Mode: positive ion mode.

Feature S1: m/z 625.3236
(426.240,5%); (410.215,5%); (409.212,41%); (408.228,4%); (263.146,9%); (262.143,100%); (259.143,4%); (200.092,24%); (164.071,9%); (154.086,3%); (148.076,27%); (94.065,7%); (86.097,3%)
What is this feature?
Ion formula probably C33H45N4O8+. This ion alone may not settle the call. (p = 0.69). Eluted at 2.3 min.
Assigned peaks: 94.065 C6H8N+; 148.076 C9H10NO+; 164.071 C9H10NO2+; 200.092 C9H14NO4+; 262.143 C15H20NO3+; 408.228 C24H30N3O3+; 409.212 C24H29N2O4+

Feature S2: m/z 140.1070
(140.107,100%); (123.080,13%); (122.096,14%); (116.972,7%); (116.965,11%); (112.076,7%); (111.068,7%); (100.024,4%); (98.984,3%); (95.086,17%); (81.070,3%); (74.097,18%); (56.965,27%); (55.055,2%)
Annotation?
Composition C8H14NO+; not identified further. (p = 0.97). Eluted at 2.5 min.
Assigned peaks: 55.055 C4H7+ (C4H7NO lost); 74.097 C4H12N+ (C4H2O lost); 81.070 C6H9+ (C2H5NO lost); 95.086 C7H11+ (CH3NO lost); 112.076 C6H10NO+ (C2H4 lost); 122.096 C8H12N+ (H2O lost); 123.080 C8H11O+ (NH3 lost); 140.107 precursor

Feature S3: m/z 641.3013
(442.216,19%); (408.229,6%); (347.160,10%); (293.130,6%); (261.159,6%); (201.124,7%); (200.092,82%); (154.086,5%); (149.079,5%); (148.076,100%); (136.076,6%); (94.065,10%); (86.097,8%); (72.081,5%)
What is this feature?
Fragments with one fitting formula: 136.076 C8H10NO+, 94.065 C6H8N+, 86.097 C5H12N+. Eluted at 2.6 min.

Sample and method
Source given for the study: environmental samples
Instrument: Q Exactive
Preparation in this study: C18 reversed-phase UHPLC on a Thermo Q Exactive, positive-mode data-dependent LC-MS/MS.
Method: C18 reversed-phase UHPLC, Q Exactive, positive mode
Title: EMP 500 Metabolomics
